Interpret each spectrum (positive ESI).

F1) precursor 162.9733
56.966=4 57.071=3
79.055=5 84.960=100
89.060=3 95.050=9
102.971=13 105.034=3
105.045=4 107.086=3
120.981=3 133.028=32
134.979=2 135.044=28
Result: Likely calcium adduct ion: CaC3H7O3S+. Confidence 0.60. Retention 159 s.

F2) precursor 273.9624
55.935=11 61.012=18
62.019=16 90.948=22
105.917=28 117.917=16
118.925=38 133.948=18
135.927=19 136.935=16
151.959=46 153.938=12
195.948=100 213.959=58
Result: Reads as inorganic or metal-containing ion. Confidence 0.80. Retention 157 s.

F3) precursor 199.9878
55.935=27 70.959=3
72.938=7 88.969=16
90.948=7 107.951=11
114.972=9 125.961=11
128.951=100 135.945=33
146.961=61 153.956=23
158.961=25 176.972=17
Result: Reads as inorganic or metal-containing ion. Confidence 0.80. Retention 156 s.

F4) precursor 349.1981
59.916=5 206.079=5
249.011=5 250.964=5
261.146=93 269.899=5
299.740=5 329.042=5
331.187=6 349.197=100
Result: Candidate ion formulas, none certain: C15H29N2O7+ (52% of fragment height); C16H33N2O2S2+ (43% of fragment height). Retention 159 s.

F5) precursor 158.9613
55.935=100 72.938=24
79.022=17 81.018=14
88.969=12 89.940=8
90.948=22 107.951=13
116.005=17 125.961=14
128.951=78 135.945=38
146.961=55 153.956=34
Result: Reads as inorganic or metal-containing ion. Confidence 0.80. Retention 155 s.

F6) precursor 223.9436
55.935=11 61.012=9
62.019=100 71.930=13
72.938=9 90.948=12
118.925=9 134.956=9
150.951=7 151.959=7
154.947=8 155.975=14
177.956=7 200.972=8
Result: Reads as inorganic or metal-containing ion. Confidence 0.80. Retention 156 s.

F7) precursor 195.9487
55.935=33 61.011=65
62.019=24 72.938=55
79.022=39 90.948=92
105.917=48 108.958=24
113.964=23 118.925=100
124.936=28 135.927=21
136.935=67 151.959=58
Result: Reads as inorganic or metal-containing ion. Confidence 0.80. Retention 155 s.

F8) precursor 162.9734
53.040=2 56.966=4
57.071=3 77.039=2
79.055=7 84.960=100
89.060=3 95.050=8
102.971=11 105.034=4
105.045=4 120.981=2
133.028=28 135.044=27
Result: Likely calcium adduct ion: CaC3H7O3S+. Confidence 0.60. Retention 157 s.

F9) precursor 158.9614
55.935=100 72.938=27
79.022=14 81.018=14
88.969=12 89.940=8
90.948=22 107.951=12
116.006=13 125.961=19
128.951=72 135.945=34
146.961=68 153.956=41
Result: Reads as inorganic or metal-containing ion. Confidence 0.80. Retention 157 s.

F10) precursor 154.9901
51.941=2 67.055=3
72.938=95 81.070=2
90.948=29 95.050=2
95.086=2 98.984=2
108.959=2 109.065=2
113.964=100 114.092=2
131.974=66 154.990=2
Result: Reads as inorganic or metal-containing ion. Confidence 0.80. Retention 155 s.

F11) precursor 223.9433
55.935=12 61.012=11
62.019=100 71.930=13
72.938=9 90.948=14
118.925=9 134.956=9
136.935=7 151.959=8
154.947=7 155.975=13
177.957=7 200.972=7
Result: Reads as inorganic or metal-containing ion. Confidence 0.80. Retention 158 s.

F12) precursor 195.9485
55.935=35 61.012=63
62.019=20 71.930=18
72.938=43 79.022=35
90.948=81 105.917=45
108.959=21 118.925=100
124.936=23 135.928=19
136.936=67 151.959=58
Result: Reads as inorganic or metal-containing ion. Confidence 0.80. Retention 157 s.

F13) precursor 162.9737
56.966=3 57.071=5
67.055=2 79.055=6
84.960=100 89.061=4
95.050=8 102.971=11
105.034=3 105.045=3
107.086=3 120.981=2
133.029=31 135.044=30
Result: Likely calcium adduct ion: CaC3H7O3S+. Confidence 0.60. Retention 162 s.

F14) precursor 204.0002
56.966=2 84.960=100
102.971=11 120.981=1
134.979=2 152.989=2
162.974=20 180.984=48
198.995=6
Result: Reads as inorganic or metal-containing ion. Confidence 0.80. Retention 157 s.

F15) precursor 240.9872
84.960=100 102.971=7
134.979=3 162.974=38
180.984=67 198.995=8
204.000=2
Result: Reads as inorganic or metal-containing ion. Confidence 0.80. Retention 157 s.

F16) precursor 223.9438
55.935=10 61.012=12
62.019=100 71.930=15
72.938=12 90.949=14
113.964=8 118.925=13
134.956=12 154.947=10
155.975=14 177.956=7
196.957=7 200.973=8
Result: Reads as inorganic or metal-containing ion. Confidence 0.80. Retention 161 s.

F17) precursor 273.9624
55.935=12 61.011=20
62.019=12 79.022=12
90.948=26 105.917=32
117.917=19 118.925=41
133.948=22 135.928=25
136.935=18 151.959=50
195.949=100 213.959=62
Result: Reads as inorganic or metal-containing ion. Confidence 0.80. Retention 159 s.

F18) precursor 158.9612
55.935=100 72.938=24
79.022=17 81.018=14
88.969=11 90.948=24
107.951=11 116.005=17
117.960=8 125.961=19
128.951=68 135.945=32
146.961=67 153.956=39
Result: Reads as inorganic or metal-containing ion. Confidence 0.80. Retention 160 s.

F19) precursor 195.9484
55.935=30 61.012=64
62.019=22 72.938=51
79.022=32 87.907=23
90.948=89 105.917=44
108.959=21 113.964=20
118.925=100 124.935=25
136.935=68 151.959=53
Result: Reads as inorganic or metal-containing ion. Confidence 0.80. Retention 159 s.

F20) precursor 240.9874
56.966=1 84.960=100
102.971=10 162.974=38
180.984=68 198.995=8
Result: Reads as inorganic or metal-containing ion. Confidence 0.80. Retention 162 s.

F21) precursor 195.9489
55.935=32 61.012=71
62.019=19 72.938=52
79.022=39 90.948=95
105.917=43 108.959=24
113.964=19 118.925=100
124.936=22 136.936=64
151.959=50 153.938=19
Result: Reads as inorganic or metal-containing ion. Confidence 0.80. Retention 162 s.

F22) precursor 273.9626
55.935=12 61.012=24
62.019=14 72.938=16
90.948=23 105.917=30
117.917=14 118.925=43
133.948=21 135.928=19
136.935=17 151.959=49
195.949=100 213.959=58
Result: Reads as inorganic or metal-containing ion. Confidence 0.80. Retention 162 s.

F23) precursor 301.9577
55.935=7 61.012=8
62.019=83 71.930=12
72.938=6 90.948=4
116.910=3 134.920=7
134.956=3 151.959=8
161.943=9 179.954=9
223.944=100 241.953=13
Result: Reads as inorganic or metal-containing ion. Confidence 0.80. Retention 162 s.

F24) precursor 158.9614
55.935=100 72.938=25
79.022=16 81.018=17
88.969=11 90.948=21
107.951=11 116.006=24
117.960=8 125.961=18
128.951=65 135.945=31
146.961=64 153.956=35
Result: Reads as inorganic or metal-containing ion. Confidence 0.80. Retention 162 s.

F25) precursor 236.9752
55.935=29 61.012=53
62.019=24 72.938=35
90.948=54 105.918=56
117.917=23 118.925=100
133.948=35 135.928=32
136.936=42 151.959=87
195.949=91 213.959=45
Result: Reads as inorganic or metal-containing ion. Confidence 0.80. Retention 156 s.

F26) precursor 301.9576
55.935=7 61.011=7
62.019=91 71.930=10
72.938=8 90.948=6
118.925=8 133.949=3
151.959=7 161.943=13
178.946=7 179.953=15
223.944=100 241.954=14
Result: Reads as inorganic or metal-containing ion. Confidence 0.80. Retention 158 s.

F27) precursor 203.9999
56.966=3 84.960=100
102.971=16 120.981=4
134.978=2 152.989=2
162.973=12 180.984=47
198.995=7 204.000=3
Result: Reads as inorganic or metal-containing ion. Confidence 0.80. Retention 155 s.

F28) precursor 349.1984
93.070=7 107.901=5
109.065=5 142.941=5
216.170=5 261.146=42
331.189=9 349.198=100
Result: Tentative composition C18H30NaO5+. Confidence 0.78. Retention 155 s.
Peaks: 349.198 precursor; 331.189 C18H28NaO4+ (loss of H2O); 261.146 C14H22NaO3+ (loss of C4H8O2); 109.065 C7H9O+; 93.070 C7H9+

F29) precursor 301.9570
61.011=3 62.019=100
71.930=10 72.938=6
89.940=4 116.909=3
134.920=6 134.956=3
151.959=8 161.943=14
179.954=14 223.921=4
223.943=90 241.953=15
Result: Reads as inorganic or metal-containing ion. Confidence 0.80. Retention 155 s.

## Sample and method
Sample origin: Euonymus indicus
MS platform: Q Exactive
Study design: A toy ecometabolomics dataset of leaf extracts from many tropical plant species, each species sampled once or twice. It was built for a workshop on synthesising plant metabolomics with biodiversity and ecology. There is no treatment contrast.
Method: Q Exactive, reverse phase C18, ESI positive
Extract: ethyl acetate (100%)
Material: leaves
Dataset: sdiv ecometabolomics toydataset
MassIVE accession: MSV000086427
